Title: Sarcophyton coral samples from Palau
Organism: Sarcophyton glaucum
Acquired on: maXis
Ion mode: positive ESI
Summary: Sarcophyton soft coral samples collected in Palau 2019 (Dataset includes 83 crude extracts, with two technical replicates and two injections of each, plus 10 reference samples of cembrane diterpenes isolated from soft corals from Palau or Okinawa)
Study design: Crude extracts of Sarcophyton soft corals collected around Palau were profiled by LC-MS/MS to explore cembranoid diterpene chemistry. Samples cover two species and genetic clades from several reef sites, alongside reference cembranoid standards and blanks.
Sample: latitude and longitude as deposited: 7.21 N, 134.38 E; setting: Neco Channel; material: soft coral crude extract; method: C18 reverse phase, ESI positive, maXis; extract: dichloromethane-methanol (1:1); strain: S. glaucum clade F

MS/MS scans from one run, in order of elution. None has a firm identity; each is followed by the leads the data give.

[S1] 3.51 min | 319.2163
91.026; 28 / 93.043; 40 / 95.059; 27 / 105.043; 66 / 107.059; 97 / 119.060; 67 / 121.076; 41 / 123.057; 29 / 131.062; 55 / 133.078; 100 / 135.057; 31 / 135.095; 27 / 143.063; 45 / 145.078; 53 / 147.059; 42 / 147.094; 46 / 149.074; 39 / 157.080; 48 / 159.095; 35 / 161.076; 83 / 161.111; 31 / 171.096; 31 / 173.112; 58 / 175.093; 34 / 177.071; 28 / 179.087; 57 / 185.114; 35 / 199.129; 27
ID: Low-mass fragments fit 121.076 C7H9N2+, 119.060 C7H7N2+.

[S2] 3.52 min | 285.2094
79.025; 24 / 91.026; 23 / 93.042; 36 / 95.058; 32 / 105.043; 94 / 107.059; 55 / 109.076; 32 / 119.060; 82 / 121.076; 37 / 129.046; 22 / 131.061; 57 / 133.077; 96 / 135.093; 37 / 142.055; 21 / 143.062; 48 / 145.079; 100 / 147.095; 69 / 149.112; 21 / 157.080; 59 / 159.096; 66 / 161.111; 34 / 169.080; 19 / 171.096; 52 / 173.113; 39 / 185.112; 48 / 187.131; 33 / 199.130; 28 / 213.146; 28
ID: Low-mass fragments fit 121.076 C7H9N2+, 109.076 C6H9N2+.

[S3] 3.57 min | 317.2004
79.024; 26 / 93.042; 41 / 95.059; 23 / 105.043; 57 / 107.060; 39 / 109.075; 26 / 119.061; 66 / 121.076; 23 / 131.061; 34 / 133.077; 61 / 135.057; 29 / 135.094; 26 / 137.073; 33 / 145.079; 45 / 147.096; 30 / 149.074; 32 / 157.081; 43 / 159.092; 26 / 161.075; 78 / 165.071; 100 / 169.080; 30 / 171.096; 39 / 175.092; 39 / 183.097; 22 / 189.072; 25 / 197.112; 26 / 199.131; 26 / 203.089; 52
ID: Low-mass fragments fit 159.092 C10H11N2+, 121.076 C7H9N2+, 119.061 C7H7N2+, 107.060 C6H7N2+. Possible markers: 159.092 (tryptophan immonium).

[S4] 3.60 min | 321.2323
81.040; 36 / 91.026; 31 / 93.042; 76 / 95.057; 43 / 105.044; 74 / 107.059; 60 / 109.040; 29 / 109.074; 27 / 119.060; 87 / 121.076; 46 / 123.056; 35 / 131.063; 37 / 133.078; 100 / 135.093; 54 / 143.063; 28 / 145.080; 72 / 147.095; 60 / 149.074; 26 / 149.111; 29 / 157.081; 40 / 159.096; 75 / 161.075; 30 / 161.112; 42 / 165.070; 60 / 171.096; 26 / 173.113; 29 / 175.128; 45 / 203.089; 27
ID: Low-mass fragments fit 121.076 C7H9N2+, 119.060 C7H7N2+, 109.040 C5H5N2O+.

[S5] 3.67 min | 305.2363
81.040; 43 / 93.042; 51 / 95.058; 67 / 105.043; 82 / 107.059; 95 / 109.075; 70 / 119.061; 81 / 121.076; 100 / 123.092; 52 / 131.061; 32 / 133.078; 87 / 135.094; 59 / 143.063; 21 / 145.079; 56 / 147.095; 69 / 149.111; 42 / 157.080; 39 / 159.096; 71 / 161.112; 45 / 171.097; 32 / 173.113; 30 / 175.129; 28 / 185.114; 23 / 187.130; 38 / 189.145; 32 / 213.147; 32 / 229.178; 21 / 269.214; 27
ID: Mass differences fit 2 H2O to 269.214.

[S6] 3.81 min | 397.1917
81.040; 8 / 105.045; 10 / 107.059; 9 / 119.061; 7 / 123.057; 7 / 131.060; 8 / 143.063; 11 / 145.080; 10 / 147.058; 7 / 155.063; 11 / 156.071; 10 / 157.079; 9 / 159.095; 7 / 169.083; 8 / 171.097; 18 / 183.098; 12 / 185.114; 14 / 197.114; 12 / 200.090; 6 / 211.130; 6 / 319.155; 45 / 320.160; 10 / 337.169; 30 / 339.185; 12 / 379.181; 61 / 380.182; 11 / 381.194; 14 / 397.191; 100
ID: Mass differences fit H2O to 379.181, C2H4O2 to 337.169. Low-mass fragments fit 131.060 C8H7N2+, 119.061 C7H7N2+, 105.045 C6H5N2+.

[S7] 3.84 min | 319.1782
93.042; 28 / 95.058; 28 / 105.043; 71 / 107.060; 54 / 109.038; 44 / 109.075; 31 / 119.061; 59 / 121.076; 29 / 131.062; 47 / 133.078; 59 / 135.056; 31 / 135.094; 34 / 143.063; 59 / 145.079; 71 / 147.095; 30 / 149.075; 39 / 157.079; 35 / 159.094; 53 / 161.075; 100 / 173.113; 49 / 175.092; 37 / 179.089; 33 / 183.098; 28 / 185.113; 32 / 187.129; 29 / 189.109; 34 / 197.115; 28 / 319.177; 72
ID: Low-mass fragments fit 121.076 C7H9N2+, 107.060 C6H7N2+.

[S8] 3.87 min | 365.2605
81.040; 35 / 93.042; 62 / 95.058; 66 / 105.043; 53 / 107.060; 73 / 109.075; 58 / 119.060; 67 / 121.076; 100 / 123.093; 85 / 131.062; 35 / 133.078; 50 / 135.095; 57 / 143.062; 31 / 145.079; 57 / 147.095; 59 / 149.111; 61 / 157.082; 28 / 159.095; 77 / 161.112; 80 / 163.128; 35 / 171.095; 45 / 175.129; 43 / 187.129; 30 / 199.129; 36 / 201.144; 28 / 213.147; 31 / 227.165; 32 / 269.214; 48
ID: Low-mass fragments fit 121.076 C7H9N2+, 119.060 C7H7N2+.

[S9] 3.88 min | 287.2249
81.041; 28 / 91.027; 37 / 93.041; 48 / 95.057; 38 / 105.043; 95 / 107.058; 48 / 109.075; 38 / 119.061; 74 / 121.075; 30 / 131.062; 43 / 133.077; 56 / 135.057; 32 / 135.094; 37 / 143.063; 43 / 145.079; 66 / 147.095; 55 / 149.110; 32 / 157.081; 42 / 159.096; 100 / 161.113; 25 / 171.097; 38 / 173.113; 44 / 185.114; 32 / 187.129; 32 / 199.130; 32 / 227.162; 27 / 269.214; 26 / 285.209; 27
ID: Mass differences fit H2O to 269.214. Low-mass fragments fit 119.061 C7H7N2+.

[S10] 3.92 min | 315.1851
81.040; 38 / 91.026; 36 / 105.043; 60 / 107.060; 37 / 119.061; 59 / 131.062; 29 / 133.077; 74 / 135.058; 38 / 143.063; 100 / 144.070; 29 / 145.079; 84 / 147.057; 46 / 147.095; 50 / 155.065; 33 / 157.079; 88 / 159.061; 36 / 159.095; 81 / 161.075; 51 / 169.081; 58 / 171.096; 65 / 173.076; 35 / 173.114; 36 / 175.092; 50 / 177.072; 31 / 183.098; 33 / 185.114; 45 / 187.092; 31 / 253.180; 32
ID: Low-mass fragments fit 119.061 C7H7N2+.

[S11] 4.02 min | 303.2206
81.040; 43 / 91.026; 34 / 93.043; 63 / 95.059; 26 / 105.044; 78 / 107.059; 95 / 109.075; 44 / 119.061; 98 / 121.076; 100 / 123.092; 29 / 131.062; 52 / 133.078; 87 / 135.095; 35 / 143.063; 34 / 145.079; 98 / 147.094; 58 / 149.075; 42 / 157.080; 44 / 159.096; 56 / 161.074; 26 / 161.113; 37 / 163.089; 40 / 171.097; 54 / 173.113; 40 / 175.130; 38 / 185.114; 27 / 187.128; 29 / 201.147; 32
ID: Unknown.

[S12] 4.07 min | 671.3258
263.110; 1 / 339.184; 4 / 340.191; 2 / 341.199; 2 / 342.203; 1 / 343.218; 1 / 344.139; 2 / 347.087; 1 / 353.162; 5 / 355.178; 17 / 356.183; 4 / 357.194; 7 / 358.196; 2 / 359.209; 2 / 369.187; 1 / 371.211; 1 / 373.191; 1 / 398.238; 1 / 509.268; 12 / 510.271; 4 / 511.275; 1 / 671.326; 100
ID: Formula candidates: C29H55N2O11S2+, score 0.19.

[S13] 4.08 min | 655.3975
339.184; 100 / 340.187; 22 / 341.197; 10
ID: Ion formula C40H56NaO6+; adduct and structure open. Some main peaks are unassigned, so the spectrum may be mixed.

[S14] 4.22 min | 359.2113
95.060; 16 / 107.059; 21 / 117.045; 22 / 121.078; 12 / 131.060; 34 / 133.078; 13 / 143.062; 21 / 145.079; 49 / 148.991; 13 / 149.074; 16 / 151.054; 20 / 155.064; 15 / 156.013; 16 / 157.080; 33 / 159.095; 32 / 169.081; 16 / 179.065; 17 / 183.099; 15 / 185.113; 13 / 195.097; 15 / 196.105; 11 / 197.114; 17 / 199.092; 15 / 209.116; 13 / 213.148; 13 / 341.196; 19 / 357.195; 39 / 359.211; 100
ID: Low-mass fragments fit 131.060 C8H7N2+, 117.045 C7H5N2+.

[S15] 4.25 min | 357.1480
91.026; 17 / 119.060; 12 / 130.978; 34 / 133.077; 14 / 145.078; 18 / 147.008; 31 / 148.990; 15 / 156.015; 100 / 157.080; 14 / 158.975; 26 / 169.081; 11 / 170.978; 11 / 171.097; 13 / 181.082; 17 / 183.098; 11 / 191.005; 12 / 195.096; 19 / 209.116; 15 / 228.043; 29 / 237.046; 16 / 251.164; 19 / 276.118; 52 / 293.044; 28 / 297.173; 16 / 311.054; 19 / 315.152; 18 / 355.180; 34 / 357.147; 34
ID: Low-mass fragments fit 119.060 C7H7N2+.

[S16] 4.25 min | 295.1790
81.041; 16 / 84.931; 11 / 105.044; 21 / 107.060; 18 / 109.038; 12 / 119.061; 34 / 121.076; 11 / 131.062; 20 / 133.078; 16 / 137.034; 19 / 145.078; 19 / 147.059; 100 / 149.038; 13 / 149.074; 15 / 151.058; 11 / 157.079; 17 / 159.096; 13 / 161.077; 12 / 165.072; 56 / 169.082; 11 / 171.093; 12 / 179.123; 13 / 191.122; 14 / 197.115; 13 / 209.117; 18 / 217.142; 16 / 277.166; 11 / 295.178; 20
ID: Low-mass fragments fit 121.076 C7H9N2+, 105.044 C6H5N2+.

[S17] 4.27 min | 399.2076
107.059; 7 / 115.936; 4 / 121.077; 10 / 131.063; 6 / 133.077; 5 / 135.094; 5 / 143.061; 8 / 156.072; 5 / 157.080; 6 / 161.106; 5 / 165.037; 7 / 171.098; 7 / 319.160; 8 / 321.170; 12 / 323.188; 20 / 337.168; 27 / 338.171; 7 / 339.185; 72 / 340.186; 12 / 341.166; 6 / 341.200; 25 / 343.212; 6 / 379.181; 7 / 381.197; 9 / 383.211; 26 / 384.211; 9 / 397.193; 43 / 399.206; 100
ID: Mass differences fit H2O to 381.197, C2H4O2 to 339.185. Low-mass fragments fit 143.061 C9H7N2+, 121.077 C7H9N2+.

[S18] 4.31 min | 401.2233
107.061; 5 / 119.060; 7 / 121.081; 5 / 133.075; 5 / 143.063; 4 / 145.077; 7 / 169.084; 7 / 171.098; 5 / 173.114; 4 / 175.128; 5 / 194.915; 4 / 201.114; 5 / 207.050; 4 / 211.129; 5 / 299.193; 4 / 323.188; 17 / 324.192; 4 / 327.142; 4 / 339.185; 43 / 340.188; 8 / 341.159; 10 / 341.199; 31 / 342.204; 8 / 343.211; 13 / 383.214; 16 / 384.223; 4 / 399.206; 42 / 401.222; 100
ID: Low-mass fragments fit 119.060 C7H7N2+, 107.061 C6H7N2+.

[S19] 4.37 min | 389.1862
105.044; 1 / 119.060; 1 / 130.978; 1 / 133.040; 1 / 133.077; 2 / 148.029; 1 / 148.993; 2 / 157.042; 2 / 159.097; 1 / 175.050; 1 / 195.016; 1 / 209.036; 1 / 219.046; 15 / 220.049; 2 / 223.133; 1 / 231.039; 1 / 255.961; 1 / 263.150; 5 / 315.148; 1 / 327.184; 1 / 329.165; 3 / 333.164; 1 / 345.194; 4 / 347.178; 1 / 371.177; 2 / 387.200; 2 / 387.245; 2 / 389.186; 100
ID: Mass differences fit C2H4O2 to 329.165. Low-mass fragments fit 119.060 C7H7N2+.
